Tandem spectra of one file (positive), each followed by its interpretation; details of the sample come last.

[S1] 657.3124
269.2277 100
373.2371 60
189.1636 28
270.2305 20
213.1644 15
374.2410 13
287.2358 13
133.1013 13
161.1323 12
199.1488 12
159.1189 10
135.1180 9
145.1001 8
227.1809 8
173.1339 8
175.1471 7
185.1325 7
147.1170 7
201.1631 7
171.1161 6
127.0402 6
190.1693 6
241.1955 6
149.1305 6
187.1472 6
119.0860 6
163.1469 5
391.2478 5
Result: C32H49O14+; most likely C32H48O14 as [M+H]+. No structure assigned. Retention 5.1 min.

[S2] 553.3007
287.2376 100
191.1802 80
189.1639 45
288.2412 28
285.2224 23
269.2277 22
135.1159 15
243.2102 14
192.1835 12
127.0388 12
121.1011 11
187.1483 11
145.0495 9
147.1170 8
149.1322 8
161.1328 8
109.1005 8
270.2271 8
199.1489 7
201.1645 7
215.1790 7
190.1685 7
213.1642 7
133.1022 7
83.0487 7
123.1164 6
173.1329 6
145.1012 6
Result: Ion formula C29H45O10+; adduct and structure open. Retention 5.1 min.

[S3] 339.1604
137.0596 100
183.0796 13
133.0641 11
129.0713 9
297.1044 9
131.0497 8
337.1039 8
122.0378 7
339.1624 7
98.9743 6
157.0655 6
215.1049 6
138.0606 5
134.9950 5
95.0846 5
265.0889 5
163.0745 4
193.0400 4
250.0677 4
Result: Tentative composition C21H23O4+. Estimated probability 0.65. Retention 5.2 min.
Fragment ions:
95.0846 = C7H11+
131.0497 = C9H7O+
133.0641 = C9H9O+
137.0596 = C8H9O2+
157.0655 = C11H9O+
163.0745 = C10H11O2+
183.0796 = C13H11O+
339.1624 = C21H23O4+ (precursor)

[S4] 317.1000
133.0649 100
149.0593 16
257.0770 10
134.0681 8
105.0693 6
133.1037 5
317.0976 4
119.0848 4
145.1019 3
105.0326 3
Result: Ranked ion formulas (unconfirmed): C15H18NaO6+ (score 0.34, explains 66%). Losses from the precursor: C2H4O2 to 257.0770. Low-mass fragments fit 105.0693 C8H9+. Retention 5.4 min.

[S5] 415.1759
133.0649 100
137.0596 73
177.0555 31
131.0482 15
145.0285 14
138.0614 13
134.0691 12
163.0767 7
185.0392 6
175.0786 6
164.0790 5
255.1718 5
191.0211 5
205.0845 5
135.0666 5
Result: Tentative composition C23H27O7+. Estimated probability 0.75. Retention 5.6 min.
Fragment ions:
131.0482 = C9H7O+
133.0649 = C9H9O+
137.0596 = C8H9O2+
145.0285 = C9H5O2+

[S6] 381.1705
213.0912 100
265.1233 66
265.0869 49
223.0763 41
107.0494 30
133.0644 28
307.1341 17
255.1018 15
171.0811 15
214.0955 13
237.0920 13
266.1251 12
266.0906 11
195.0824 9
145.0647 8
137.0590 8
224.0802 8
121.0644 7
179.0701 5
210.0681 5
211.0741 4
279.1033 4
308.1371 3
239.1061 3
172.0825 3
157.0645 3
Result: C23H25O5+; most likely C23H24O5 as [M+H]+. No structure assigned. Retention 5.6 min.

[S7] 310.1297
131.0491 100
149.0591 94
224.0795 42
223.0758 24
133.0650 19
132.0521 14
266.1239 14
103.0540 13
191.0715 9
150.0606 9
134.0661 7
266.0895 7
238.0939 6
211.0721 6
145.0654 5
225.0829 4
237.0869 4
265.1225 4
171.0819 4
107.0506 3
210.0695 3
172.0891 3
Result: Tentative composition C15H20NO6+. Estimated probability 0.82. Retention 5.6 min.
Fragment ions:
103.0540 = C8H7+
131.0491 = C9H7O+
133.0650 = C9H9O+
145.0654 = C10H9O+
149.0591 = C9H9O2+

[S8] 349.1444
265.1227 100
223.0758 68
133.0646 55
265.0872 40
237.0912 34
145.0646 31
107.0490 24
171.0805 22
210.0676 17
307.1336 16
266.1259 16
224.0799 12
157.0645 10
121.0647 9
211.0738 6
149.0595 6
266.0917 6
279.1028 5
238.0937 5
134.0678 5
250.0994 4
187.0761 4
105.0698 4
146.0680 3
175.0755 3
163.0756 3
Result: Tentative composition C22H21O4+. Estimated probability 0.86. Retention 5.6 min.
Fragment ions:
107.0490 = C7H7O+
121.0647 = C8H9O+
133.0646 = C9H9O+
145.0646 = C10H9O+
149.0595 = C9H9O2+
157.0645 = C11H9O+
171.0805 = C12H11O+
210.0676 = C14H10O2+•
223.0758 = C15H11O2+
237.0912 = C16H13O2+
265.1227 = C18H17O2+ loss of C4H4O2
307.1336 = C20H19O3+ loss of C2H2O

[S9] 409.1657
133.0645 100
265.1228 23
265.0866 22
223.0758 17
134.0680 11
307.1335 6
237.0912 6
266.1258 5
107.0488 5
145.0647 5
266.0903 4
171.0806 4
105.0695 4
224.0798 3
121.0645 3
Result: Not annotated. Retention 5.7 min.

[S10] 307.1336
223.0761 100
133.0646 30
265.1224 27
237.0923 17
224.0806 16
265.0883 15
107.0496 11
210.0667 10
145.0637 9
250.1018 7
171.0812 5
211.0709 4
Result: Ion formula C20H19O3+; adduct and structure open. Retention 5.7 min.

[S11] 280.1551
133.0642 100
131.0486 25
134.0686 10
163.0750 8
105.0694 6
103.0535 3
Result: C15H22NO4+; most likely C15H18O4 as [M+NH4]+. No structure assigned. Estimated probability 0.81. Retention 5.7 min.
Chance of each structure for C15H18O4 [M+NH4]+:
CC=C(C)C(=O)OCC=Cc1ccc(OC)c(O)c1 (in silico): 0.05
COc1ccc(C=CCOC(=O)C=C(C)C)cc1O: 0.04
CC=C(C)C(=O)OCC=Cc1ccc(O)c(OC)c1: 0.03
none of these: 0.88
Fragment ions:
105.0694 = C8H9+
131.0486 = C9H7O+
133.0642 = C9H9O+
163.0750 = C10H11O2+

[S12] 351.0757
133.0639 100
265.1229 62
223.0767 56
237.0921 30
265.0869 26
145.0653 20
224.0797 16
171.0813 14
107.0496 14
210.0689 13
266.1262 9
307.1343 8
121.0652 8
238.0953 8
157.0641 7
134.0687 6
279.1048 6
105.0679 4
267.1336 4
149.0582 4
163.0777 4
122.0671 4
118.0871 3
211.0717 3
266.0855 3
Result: Low-mass fragments fit 121.0652 C8H9O+, 107.0496 C7H7O+. Retention 5.8 min.

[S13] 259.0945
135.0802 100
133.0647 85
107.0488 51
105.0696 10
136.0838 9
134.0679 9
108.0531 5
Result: C13H16NaO4+; most likely C13H16O4 as [M+Na]+. No structure assigned. This ion alone may not settle the call. Estimated probability 0.81. Retention 5.9 min.
Fragment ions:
105.0696 = C8H9+
107.0488 = C7H7O+
133.0647 = C9H9O+
135.0802 = C9H11O+

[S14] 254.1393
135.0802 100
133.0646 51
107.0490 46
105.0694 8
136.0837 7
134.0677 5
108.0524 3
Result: C13H20NO4+; most likely C13H16O4 as [M+NH4]+. No structure assigned. Estimated probability 0.87. Retention 5.9 min.
Chance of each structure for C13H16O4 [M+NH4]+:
Dihydrogalangal acetate, CCC(OC(C)=O)c1ccc(OC(C)=O)cc1: 0.17
none of these: 0.83
Fragment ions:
105.0694 = C8H9+
107.0490 = C7H7O+
133.0646 = C9H9O+
135.0802 = C9H11O+

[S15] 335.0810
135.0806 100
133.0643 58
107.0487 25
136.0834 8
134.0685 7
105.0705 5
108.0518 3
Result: Ranked ion formulas (unconfirmed): C14H15N4O4S+ (score 0.37, explains 82%). Low-mass fragments fit 135.0806 C9H11O+, 107.0487 C7H7O+. Retention 5.9 min.

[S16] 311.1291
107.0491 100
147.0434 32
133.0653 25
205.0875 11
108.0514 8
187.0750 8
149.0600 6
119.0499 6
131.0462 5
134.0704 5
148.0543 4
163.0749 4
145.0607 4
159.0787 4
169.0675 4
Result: [M+H]+ of C19H18O4; best candidate, uncertain: 5-hydroxy-1,7-bis(4-hydroxyphenyl)hepta-4,6-dien-3-one, O=C(C=C(O)C=Cc1ccc(O)cc1)CCc1ccc(O)cc1. Class: Diarylheptanoids. Estimated probability 0.67. Retention 5.9 min.
Chance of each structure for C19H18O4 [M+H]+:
5-hydroxy-1,7-bis(4-hydroxyphenyl)hepta-4,6-dien-3-one, O=C(C=C(O)C=Cc1ccc(O)cc1)CCc1ccc(O)cc1: 0.67
O=C1C=C(c2ccc(O)cc2)OC(CCc2ccc(O)cc2)C1: 0.05
none of these: 0.28
Fragment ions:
107.0491 = C7H7O+
119.0499 = C8H7O+
133.0653 = C9H9O+
147.0434 = C9H7O2+
149.0600 = C9H9O2+
187.0750 = C12H11O2+

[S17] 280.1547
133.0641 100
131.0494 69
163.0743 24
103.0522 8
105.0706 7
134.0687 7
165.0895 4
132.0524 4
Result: C15H22NO4+; most likely C15H18O4 as [M+NH4]+. No structure assigned. Estimated probability 0.81. Retention 6.2 min.
Chance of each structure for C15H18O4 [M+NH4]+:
CC=C(C)C(=O)OCC=Cc1ccc(OC)c(O)c1 (in silico): 0.05
COc1ccc(C=CCOC(=O)C=C(C)C)cc1O: 0.04
CC=C(C)C(=O)OCC=Cc1ccc(O)c(OC)c1: 0.03
none of these: 0.88
Fragment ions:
105.0706 = C8H9+
131.0494 = C9H7O+
133.0641 = C9H9O+
163.0743 = C10H11O2+

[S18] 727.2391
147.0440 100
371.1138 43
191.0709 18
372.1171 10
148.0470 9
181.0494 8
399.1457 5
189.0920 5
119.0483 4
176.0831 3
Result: Tentative composition C40H39O13+. Estimated probability 0.77. Retention 6.4 min.
Fragment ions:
119.0483 = C8H7O+
147.0440 = C9H7O2+
181.0494 = C9H9O4+
191.0709 = C11H11O3+

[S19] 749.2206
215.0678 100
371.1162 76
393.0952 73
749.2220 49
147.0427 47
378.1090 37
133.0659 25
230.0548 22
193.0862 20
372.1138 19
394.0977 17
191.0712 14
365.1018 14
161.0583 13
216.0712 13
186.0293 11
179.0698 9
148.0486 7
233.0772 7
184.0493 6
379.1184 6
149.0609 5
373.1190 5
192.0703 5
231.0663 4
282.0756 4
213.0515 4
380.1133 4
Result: C40H38NaO13+; most likely C40H38O13 as [M+Na]+. No structure assigned. Estimated probability 0.80. Retention 6.5 min.
Fragment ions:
179.0698 = C10H11O3+
186.0293 = C9H7NaO3+•
193.0862 = C11H13O3+
213.0515 = C11H10NaO3+
215.0678 = C11H12NaO3+
230.0548 = C11H11NaO4+•
233.0772 = C11H14NaO4+
365.1018 = C21H17O6+
372.1138 = C27H16O2+•
378.1090 = C22H18O6+•
379.1184 = C22H19O6+
749.2220 = C40H38NaO13+ (precursor)

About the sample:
Source given for the study: food metagenome
Acquired on: maXis
Study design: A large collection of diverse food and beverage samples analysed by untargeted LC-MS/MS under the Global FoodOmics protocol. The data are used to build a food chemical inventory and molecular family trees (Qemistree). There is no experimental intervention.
Material: galangal
Method: dilution 1x
Title: GFOP - subsets - Qemistree
